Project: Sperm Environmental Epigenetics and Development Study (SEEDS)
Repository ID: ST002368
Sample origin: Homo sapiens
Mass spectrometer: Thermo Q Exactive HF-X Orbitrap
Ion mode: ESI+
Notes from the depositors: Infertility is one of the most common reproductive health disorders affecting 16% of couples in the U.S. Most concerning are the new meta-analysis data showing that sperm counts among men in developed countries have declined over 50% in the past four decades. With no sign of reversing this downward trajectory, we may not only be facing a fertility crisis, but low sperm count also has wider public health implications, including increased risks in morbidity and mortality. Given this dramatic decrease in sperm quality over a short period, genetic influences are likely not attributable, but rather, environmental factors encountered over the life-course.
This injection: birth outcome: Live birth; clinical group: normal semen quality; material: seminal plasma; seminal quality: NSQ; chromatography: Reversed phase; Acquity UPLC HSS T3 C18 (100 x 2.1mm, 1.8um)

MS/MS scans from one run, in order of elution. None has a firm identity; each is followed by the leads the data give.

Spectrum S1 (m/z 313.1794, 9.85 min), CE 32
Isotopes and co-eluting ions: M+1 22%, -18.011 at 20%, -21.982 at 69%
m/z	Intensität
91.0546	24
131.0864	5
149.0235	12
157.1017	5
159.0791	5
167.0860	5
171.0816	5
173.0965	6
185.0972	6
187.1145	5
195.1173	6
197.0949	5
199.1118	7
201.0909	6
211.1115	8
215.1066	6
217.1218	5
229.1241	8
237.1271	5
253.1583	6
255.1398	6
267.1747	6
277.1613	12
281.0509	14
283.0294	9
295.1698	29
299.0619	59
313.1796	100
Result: Precursor loses H2O to 295.1698, C2H4O2 to 253.1583. By mass alone: 157.1017 C12H13+, 91.0546 C7H7+.

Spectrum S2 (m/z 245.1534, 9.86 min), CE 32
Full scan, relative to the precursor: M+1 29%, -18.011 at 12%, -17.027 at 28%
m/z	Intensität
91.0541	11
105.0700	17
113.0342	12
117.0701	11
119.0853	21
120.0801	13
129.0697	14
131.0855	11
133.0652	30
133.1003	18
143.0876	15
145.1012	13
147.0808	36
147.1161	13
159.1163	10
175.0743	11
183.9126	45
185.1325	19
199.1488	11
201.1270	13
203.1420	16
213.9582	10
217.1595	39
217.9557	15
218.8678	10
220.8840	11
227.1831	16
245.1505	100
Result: Precursor loses CO to 217.1595, C2H2O to 203.1420, CH2O2 to 199.1488, C2H4O2 to 185.1325. By mass alone: 145.1012 C11H13+, 131.0855 C10H11+, 129.0697 C10H9+, 119.0853 C9H11+, 117.0701 C9H9+, 105.0700 C8H9+, 91.0541 C7H7+.

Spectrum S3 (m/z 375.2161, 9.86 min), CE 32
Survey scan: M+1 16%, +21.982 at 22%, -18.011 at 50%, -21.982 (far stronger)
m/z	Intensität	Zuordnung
64.0167	2
98.1240	2
117.0690	2	C9H9+
302.7671	2
305.1760	4	C18H25O4+ (loss of C4H6O)
339.1995	6
357.2068	14	C22H29O4+ (loss of H2O)
375.2162	100	precursor
Result: Best ion formula, uncertain: C22H31O5+. Another ion of the same compound would help confirm this. Confidence 0.77.

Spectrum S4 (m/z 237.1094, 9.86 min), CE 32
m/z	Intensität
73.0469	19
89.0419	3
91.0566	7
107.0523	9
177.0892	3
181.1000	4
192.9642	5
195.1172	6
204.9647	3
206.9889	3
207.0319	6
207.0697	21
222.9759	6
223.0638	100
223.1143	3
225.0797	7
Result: Reads as siloxane background ion. Confidence 0.95. The spectrum may be mixed.

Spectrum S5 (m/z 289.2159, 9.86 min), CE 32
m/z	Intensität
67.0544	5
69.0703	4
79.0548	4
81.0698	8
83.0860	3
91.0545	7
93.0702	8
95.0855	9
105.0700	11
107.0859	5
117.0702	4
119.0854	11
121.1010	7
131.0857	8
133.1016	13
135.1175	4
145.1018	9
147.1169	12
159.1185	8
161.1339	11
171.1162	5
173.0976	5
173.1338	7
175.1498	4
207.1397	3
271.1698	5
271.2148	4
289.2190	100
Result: Formula candidates: C19H29O2+ (72% of fragment height). Under C19H29O2+: assigned ions: 171.1162 C13H15+, 147.1169 C11H15+, 145.1018 C11H13+, 135.1175 C10H15+, 133.1016 C10H13+, 131.0857 C10H11+, 121.1010 C9H13+, 119.0854 C9H11+, 117.0702 C9H9+, 107.0859 C8H11+, 105.0700 C8H9+, 95.0855 C7H11+, 93.0702 C7H9+, 91.0545 C7H7+, 83.0860 C6H11+, 81.0698 C6H9+, 79.0548 C6H7+, 69.0703 C5H9+, 67.0544 C5H7+. The spectrum may be mixed.

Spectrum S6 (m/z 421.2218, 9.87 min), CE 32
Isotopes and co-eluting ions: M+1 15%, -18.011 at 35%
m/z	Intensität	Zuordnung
81.0705	9	C6H9+
125.0967	8	C8H13O+
173.0980	7
185.0965	11	C13H13O+
199.1136	7
201.1290	9
203.1075	8	C13H15O2+
213.1299	8
227.1054	12
233.1192	8
243.1443	10
245.1160	10
255.1406	11
273.1481	8	C17H21O3+
275.0377	9
279.1815	13	C13H27O6+
297.1888	20
315.1975	18
321.1859	16	C22H25O2+
339.1949	50	C22H27O3+ (loss of CH6O4)
349.1786	10
357.2057	100	C22H29O4+ (loss of CH2O2 + H2O)
367.1916	18	C23H27O4+ (loss of 3 H2O)
375.2179	35	C22H31O5+ (loss of CH2O2)
385.2030	35
389.1605	12
403.2133	66	C23H31O6+ (loss of H2O)
421.2166	35
Result: Best ion formula, uncertain: C23H33O7+. Confidence 0.80.

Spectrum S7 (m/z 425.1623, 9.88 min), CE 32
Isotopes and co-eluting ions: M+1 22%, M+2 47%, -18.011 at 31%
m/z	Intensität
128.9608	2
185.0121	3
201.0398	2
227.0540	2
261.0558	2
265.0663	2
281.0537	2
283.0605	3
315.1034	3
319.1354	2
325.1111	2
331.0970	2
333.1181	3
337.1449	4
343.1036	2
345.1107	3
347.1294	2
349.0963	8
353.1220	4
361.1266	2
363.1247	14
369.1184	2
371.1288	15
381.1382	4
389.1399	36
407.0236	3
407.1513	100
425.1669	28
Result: Precursor loses H2O to 407.1513. Formula candidates: C22H22FN4O4+ (72% of fragment height).

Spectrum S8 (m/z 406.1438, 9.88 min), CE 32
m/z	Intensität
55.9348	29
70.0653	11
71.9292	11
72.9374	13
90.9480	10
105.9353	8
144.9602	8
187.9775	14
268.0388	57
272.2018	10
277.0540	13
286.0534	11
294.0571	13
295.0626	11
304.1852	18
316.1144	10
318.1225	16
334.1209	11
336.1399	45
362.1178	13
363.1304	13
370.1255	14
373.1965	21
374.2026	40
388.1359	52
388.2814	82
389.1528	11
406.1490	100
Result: Reads as iron adduct ion (FeC17H33NO4Cl+). Confidence 0.77.

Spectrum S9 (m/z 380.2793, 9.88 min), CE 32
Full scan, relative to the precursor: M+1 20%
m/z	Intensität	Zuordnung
71.0857	1	C5H11+
95.0625	1
95.0764	1
99.0802	1	C6H11O+
138.0912	1	C8H12NO+
152.1077	1	C9H14NO+
153.1150	1
248.1647	1	C15H22NO2+
266.1735	3
280.1909	5	C16H26NO3+
362.2694	2	C22H36NO3+ (loss of H2O)
380.2796	100	precursor
Result: Best ion formula, uncertain: C22H38NO4+. Confidence 0.74.
Possible structures for C22H37NO4 [M+H]+ (probability): CN=C(CC(C)C)C1=C(O)C(O)(C(=O)CCC(C)C)C(CCC(C)C)C1=O (0.19) | none of these (0.81)

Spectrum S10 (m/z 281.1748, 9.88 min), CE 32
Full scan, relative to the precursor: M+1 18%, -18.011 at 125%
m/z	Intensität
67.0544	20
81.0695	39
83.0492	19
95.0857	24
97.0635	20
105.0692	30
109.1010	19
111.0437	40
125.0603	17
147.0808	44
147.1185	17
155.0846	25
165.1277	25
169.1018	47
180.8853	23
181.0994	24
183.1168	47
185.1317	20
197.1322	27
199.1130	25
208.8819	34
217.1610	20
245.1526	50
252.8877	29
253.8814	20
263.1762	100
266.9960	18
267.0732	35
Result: Best ion formula, uncertain: C16H25O4+.

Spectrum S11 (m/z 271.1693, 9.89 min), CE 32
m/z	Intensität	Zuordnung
81.0704	39	C6H9+
84.9603	40
93.0700	40	C7H9+
95.0858	33	C7H11+
105.0706	36	C8H9+
117.0702	46	C9H9+
119.0860	43	C9H11+
129.0711	50
131.0862	64	C10H11+
143.0863	63	C11H11+
145.1015	76	C11H13+
155.0867	49
157.1022	49	C12H13+
159.1177	69	C12H15+
169.1014	97	C13H13+
171.1176	59	C13H15+
173.0966	53	C12H13O+ (loss of C6H10O)
183.1176	65	C14H15+ (loss of C4H8O2)
185.1332	47	C14H17+ (loss of C4H6O2)
187.1113	43	C13H15O+ (loss of C5H8O)
197.1328	32	C15H17+ (loss of C3H6O2)
201.1288	45
209.1349	37
211.1096	34
211.1495	86
225.1646	65	C17H21+ (loss of CH2O2)
235.1486	55	C18H19+ (loss of 2 H2O)
253.1525	100
Result: Ion formula C18H23O2+; adduct and structure open. Confidence 0.99. The spectrum may be mixed.

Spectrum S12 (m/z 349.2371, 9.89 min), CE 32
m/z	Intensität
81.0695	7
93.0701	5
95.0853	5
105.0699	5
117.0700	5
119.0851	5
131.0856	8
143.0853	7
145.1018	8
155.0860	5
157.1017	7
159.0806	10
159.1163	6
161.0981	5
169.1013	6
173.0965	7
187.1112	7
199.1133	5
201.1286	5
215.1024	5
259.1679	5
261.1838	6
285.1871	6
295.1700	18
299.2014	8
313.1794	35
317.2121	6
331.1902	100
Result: Best ion formula, uncertain: C21H33O4+. The spectrum may be mixed.

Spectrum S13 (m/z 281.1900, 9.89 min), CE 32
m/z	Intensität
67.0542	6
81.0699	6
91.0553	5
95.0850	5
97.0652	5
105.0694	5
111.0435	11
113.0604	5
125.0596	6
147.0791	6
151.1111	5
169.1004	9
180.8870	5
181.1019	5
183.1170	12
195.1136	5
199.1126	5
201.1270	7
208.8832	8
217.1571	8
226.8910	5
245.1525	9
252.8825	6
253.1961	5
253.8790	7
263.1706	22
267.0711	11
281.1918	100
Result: Ion formula C20H25O+; adduct and structure open. This scan alone may not settle the call. The spectrum may be mixed.

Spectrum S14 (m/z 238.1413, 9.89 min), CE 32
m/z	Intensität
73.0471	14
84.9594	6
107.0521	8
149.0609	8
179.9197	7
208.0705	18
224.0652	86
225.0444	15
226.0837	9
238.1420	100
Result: Ion formula C11H21NNaO3+; adduct and structure open. Another ion of the same compound would help confirm this. The spectrum may be mixed.

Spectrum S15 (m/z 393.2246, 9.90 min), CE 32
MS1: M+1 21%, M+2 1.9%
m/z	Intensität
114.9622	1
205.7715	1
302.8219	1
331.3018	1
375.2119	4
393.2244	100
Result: Ion formula C20H34NaO6+; adduct and structure open. This scan alone may not settle the call.

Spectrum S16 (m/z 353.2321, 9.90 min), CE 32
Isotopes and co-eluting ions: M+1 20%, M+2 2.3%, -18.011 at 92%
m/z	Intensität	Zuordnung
67.0544	12	C5H7+
81.0698	20	C6H9+
85.0646	15	C5H9O+
91.0544	11	C7H7+
93.0695	18	C7H9+
95.0854	21	C7H11+
99.0803	11	C6H11O+
105.0694	13	C8H9+
109.1008	13	C8H13+
119.0857	12	C9H11+
121.1008	14	C9H13+
131.0852	16	C10H11+
133.1012	16	C10H13+
143.0845	12
145.1013	17	C11H13+
147.1169	16	C11H15+
159.1166	17	C12H15+
171.1173	16	C13H15+
183.1205	12
185.1331	12	C14H17+
201.1272	17
259.1683	12
263.1989	13
273.1843	18	C18H25O2+ (loss of C2H8O3)
281.1903	18	C20H25O+ (loss of H8O4)
299.1990	83
317.2109	100	C20H29O3+ (loss of 2 H2O)
335.2244	30
Result: C20H33O5+; most likely C20H32O5 as [M+H]+. No structure assigned. Confidence 0.72.
Possible structures for C20H32O5 [M+H]+ (probability): 15-keto Prostaglandin E1, CCCCCC(=O)C=CC1C(O)CC(=O)C1CCCCCCC(=O)O (0.15) | 20-hydroxy prostaglandin A1, O=C(O)CCCCCCC1C(=O)C=CC1C=CC(O)CCCCCO (0.08) | none of these (0.77)

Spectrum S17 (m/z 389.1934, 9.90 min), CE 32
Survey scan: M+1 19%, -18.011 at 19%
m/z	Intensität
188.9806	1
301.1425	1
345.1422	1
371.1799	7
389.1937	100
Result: C20H30NaO6+; most likely C20H30O6 as [M+Na]+. No structure assigned.

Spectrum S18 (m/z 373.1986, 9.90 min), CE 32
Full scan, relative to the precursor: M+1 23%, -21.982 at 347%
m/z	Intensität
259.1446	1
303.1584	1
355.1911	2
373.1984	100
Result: C20H30NaO5+; most likely C20H30O5 as [M+Na]+. No structure assigned.

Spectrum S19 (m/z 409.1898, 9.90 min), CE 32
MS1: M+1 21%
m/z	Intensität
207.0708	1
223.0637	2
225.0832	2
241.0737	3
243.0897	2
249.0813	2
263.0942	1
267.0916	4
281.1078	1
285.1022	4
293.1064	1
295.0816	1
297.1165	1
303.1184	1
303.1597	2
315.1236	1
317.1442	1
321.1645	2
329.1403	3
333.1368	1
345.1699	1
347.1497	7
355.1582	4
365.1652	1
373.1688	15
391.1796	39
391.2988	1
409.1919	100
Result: Reads as metal adduct ion. Confidence 0.54.
